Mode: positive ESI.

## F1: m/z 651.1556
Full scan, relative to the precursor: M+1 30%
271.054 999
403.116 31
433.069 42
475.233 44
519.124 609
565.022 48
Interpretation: Composition C29H31O17+; not identified further. A better scan would help confirm this. (p = 0.98). Retention 93.3 min. Energy setting: 35.

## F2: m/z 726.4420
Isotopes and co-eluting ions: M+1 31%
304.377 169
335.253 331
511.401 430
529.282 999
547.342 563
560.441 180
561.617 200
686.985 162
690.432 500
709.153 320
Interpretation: Ion formula probably C38H64NO12+. A better scan would help confirm this. Much of the strong signal is not assigned to this ion. Retention 93.3 min. Energy setting: 35.

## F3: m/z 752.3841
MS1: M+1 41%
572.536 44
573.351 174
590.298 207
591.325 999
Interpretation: Tentative formulas, best first: C38H58NO14+ 0.45. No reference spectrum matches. Retention 93.3 min. Energy setting: 35.

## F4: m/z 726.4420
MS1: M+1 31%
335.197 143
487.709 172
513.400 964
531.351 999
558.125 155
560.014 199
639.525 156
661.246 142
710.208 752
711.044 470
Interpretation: Ion formula probably C38H64NO12+. A better scan would help confirm this. Much of the strong signal is not assigned to this ion. Retention 93.3 min. Energy setting: 35.

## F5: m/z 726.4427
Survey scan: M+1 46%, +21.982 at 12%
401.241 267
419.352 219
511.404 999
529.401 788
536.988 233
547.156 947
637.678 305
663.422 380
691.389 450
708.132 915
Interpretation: Ion formula probably C38H64NO12+. A better scan would help confirm this. Retention 93.3 min. Energy setting: 35.

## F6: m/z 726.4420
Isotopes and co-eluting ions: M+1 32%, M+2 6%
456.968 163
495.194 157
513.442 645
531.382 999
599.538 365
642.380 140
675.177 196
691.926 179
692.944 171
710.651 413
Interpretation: Ion formula probably C38H64NO12+. A better scan would help confirm this. Retention 93.4 min. Energy setting: 35.

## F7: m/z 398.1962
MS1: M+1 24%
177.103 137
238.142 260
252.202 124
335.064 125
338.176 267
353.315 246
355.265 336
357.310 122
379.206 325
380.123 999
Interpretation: Precursor loses C2H4O2 to 338.176. No formula scored well. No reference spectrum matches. Retention 94.0 min. Energy setting: 35.

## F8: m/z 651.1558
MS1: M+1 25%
271.059 999 C15H11O5+
433.064 46
475.042 22
519.180 682
565.070 43
Interpretation: Composition C29H31O17+; not identified further. A better scan would help confirm this. (p = 0.98). Retention 94.1 min. Energy setting: 35.

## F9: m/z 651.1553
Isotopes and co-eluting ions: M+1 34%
271.111 999 C20H15O+
433.177 53
475.164 32
501.164 21
519.172 592
565.096 67 C28H21O13+ loss of CH10O4
633.450 37
Interpretation: Composition C29H31O17+; not identified further. A better scan would help confirm this. (p = 0.98). Retention 94.3 min. Energy setting: 35.

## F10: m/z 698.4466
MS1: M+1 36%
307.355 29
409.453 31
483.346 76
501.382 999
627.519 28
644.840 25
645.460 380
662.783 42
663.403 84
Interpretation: No formula scored well. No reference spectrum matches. Retention 94.6 min. Energy setting: 35.

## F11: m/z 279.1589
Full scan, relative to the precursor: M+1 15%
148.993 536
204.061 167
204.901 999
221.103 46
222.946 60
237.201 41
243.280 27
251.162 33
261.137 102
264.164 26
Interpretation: Composition C16H23O4+; not identified further. A better scan would help confirm this. Much of the strong signal is not assigned to this ion. Retention 94.6 min. Energy setting: 35.

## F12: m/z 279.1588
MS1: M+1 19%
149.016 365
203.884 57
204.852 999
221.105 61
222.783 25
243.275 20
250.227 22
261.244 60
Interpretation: Composition C16H23O4+; not identified further. A better scan would help confirm this. Much of the strong signal is not assigned to this ion. Retention 94.7 min. Energy setting: 35.

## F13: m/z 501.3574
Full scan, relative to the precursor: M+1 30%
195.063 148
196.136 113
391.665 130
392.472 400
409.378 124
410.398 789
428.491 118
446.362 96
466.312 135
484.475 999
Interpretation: Composition C31H49O5+; not identified further. A better scan would help confirm this. Much of the strong signal is not assigned to this ion. Retention 94.8 min. Energy setting: 35.

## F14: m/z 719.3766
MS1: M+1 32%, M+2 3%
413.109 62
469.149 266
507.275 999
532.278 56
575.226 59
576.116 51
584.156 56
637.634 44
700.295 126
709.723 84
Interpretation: Tentative formulas, best first: C34H59N2O12S+ 0.09. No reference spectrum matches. Retention 94.9 min. Energy setting: 35.

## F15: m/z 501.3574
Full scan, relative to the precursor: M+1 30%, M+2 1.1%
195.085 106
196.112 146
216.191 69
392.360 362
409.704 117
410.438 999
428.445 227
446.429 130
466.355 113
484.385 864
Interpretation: Composition C31H49O5+; not identified further. A better scan would help confirm this. Much of the strong signal is not assigned to this ion. Retention 94.9 min. Energy setting: 35.

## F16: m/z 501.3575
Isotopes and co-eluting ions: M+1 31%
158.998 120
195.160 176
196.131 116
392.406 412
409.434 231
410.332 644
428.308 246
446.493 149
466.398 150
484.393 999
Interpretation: Composition C31H49O5+; not identified further. A better scan would help confirm this. Much of the strong signal is not assigned to this ion. Retention 95.0 min. Energy setting: 35.

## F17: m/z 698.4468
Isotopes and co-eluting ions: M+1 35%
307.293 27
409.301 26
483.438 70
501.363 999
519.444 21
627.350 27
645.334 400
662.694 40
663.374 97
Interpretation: Ion formula probably C37H64NO11+. Retention 95.0 min. Energy setting: 35.

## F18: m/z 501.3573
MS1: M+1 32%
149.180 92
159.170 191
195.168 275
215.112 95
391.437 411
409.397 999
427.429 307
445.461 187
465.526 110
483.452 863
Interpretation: Composition C31H49O5+; not identified further. A better scan would help confirm this. Much of the strong signal is not assigned to this ion. Retention 95.0 min. Energy setting: 35.

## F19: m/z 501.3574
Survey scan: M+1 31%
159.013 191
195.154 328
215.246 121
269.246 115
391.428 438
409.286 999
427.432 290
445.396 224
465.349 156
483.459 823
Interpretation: Composition C31H49O5+; not identified further. A better scan would help confirm this. Much of the strong signal is not assigned to this ion. Retention 95.1 min. Energy setting: 35.

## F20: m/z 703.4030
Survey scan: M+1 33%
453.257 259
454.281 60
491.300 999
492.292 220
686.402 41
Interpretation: Tentative formulas, best first: C33H60N4O10P+ 0.30. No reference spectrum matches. Retention 95.1 min. Energy setting: 35.

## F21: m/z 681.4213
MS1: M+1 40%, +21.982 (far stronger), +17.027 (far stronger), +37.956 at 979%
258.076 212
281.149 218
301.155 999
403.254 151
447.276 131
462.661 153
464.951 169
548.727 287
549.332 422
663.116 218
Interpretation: No formula scored well. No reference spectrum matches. Retention 95.2 min. Energy setting: 35.

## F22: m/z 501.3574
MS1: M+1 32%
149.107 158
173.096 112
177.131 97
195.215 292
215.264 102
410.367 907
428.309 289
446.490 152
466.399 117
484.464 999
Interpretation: Ion formula probably C31H49O5+. Much of the strong signal is not assigned to this ion. Retention 95.3 min. Energy setting: 35.

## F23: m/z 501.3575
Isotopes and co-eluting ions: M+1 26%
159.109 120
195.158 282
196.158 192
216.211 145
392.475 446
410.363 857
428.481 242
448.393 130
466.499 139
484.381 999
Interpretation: Composition C31H49O5+; not identified further. A better scan would help confirm this. Much of the strong signal is not assigned to this ion. Retention 95.4 min. Energy setting: 35.

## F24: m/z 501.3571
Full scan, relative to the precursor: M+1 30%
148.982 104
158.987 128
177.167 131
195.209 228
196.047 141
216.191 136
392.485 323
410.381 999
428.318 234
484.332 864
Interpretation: Composition C31H49O5+; not identified further. A better scan would help confirm this. Much of the strong signal is not assigned to this ion. Retention 95.4 min. Energy setting: 35.

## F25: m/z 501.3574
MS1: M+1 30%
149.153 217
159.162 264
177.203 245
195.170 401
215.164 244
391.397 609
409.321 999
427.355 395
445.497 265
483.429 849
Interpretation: Ion formula probably C31H49O5+. Much of the strong signal is not assigned to this ion. Retention 95.5 min. Energy setting: 35.

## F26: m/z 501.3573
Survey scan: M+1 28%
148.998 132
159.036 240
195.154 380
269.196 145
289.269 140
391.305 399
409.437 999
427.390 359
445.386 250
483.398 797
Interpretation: Composition C31H49O5+; not identified further. A better scan would help confirm this. Much of the strong signal is not assigned to this ion. Retention 95.5 min. Energy setting: 35.

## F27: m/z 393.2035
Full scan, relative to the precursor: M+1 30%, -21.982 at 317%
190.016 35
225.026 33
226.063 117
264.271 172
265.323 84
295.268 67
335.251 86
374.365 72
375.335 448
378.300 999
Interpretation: Composition C23H30NaO4+; not identified further. Another ion of the same compound would help confirm this. Much of the strong signal is not assigned to this ion. Retention 95.5 min. Energy setting: 35.

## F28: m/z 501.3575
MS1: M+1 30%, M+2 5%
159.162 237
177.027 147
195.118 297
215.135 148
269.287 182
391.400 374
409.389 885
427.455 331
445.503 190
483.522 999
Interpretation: Composition C31H49O5+; not identified further. A better scan would help confirm this. Much of the strong signal is not assigned to this ion. Retention 95.6 min. Energy setting: 35.

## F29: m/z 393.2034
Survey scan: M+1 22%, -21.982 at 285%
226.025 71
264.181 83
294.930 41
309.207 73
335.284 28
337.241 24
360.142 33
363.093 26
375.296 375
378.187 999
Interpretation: Composition C23H30NaO4+; not identified further. Another ion of the same compound would help confirm this. Much of the strong signal is not assigned to this ion. Retention 95.6 min. Energy setting: 35.

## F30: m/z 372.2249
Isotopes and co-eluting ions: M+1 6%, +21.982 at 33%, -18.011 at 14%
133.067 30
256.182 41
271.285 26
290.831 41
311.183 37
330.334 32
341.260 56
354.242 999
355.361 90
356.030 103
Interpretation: Composition C23H31O4+; not identified further. What was isolated is the M+1 isotope of that ion. Retention 95.6 min. Energy setting: 35.

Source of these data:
Listed for the study as a whole: Petroselinum crispum, blank sample
MS platform: LTQ-FT (Thermo Fisher Scientific)
Sample metadata: organism: Petroselinum crispum; tissue: shoot; cultivar: Paramount; treatment: greenhouse grown, 34S labeled
Project: LC-MS analysis of parsley
Repository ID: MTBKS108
